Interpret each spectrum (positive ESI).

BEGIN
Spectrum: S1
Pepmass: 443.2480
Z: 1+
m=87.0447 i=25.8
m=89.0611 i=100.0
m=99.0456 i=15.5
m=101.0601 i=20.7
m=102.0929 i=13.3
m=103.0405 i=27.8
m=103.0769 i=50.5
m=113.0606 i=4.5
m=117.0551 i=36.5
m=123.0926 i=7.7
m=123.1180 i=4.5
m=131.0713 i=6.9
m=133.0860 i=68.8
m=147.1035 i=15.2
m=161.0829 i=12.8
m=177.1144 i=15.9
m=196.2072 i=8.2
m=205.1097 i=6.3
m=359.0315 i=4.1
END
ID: Likely formula C19H38O11 ([M+H]+, ion C19H39O11+). Class: Carboxylic acids and derivatives. tR 2.6 min.
Peak formulas, by exact mass: 87.0447 C4H7O2+; 89.0611 C4H9O2+; 99.0456 C5H7O2+; 101.0601 C5H9O2+; 103.0405 C4H7O3+; 103.0769 C5H11O2+; 113.0606 C6H9O2+; 117.0551 C5H9O3+; 123.1180 C9H15+; 131.0713 C6H11O3+
Chance of each structure for C19H38O11 [M+H]+: O=C(O)CCOCCOCCOCCOCCOCCOCCOCCOCCO, p=18%; COC(=O)COCCOCCOCCOCCOCCOCCOCCOCCO, p=4%; something else, p=78%

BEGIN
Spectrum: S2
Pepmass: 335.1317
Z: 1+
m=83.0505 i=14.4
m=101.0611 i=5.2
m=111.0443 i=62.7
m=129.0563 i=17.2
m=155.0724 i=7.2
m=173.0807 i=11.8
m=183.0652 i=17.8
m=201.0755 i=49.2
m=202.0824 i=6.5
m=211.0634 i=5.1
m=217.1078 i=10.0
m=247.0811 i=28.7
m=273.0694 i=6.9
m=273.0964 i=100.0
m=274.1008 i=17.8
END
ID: Precursor loses C6H10O5 to 173.0807. Low-mass fragments fit 101.0611 C5H9O2+, 83.0505 C5H7O+. tR 2.7 min.

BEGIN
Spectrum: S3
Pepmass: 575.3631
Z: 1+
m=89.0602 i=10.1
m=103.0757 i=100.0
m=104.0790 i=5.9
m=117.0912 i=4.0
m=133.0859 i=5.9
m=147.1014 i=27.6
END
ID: [M+H]+ of C26H54O13; best candidate, uncertain: COCCOCCOCCOCCOCCOCCOCCOCCOCCOCCOCCOCCOC. Class: Organooxygen compounds. tR 3.2 min.
Peak formulas, by exact mass: 89.0602 C4H9O2+; 103.0757 C5H11O2+; 117.0912 C6H13O2+; 147.1014 C7H15O3+
Chance of each structure for C26H54O13 [M+H]+: COCCOCCOCCOCCOCCOCCOCCOCCOCCOCCOCCOCCOC, p=65%; something else, p=35%

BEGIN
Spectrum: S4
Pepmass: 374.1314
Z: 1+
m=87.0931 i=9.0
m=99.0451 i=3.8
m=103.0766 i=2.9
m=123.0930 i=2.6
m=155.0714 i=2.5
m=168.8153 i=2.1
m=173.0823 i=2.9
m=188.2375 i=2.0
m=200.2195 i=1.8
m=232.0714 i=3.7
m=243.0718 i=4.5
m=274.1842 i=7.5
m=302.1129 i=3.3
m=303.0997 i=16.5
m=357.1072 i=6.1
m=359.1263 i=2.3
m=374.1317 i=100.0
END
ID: Precursor loses NH3 to 357.1072. Low-mass fragments fit 123.0930 C7H11N2+, 103.0766 C5H11O2+, 99.0451 C5H7O2+, 87.0931 C4H11N2+. tR 3.2 min.

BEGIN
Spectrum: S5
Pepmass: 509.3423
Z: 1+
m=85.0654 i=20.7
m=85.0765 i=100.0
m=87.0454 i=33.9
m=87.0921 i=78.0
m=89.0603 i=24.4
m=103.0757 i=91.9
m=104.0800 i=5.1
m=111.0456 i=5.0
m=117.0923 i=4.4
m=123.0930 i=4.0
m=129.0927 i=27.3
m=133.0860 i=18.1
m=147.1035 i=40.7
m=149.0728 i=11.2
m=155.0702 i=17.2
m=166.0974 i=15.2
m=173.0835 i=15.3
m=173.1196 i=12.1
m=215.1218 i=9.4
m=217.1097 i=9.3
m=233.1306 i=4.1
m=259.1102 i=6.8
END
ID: Low-mass fragments fit 89.0603 C4H9O2+, 87.0921 C4H11N2+, 87.0454 C4H7O2+, 85.0765 C4H9N2+. Often a marker: 89.0603 (polyethylene glycol unit); isomers are possible. tR 3.4 min.

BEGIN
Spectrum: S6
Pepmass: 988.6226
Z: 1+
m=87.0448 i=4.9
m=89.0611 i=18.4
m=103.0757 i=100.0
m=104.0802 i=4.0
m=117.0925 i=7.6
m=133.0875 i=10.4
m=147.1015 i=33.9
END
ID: Low-mass fragments fit 117.0925 C6H13O2+, 89.0611 C4H9O2+. Often a marker: 89.0611 (polyethylene glycol unit); isomers are possible. tR 3.6 min.

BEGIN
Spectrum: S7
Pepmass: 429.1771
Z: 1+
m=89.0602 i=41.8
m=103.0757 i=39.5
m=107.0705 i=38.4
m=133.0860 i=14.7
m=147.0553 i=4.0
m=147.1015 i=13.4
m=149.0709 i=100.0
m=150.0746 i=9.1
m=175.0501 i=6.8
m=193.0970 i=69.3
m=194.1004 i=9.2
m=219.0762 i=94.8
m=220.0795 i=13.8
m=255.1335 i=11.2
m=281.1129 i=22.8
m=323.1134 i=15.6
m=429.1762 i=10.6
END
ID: Ion formula probably C21H25N4O6+. tR 3.7 min.
Peak formulas, by exact mass: 103.0757 C5H11O2+; 107.0705 C4H11O3+; 147.0553 C8H7N2O+; 147.1015 C7H15O3+; 149.0709 C8H9N2O+; 175.0501 C9H7N2O2+; 193.0970 C10H13N2O2+; 219.0762 C11H11N2O3+; 255.1335 C12H19N2O4+ (loss of C9H6N2O2); 281.1129 C13H17N2O5+ (loss of C8H8N2O); 323.1134 C17H15N4O3+ (loss of C4H10O3); 429.1762 C21H25N4O6+ (precursor)
Chance of each structure for C21H24N4O6 [M+H]+: Cc1ccc(NC(=O)Nc2ccc(C)c(NC(=O)OCCOCCO)c2)cc1N=C=O (in silico), p=14%; something else, p=86%

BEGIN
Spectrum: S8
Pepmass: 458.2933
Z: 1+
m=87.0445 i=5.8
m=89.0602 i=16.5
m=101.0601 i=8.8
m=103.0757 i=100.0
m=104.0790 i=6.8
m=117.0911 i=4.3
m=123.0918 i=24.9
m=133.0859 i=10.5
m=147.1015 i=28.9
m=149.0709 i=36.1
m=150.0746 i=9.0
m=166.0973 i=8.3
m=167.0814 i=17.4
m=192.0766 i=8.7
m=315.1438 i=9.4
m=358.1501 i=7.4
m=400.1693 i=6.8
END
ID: Low-mass fragments fit 123.0918 C7H11N2+, 89.0602 C4H9O2+, 87.0445 C4H7O2+. Often a marker: 89.0602 (polyethylene glycol unit); isomers are possible. tR 3.8 min.

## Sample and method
Species: Homo sapiens
Acquired on: Q Exactive
Study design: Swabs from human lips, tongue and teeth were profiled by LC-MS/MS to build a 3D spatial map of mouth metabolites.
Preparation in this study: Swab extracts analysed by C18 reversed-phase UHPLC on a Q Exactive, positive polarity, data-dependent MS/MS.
Material: mouth swab
Method: C18 RP-UHPLC, Q Exactive, positive mode
Title: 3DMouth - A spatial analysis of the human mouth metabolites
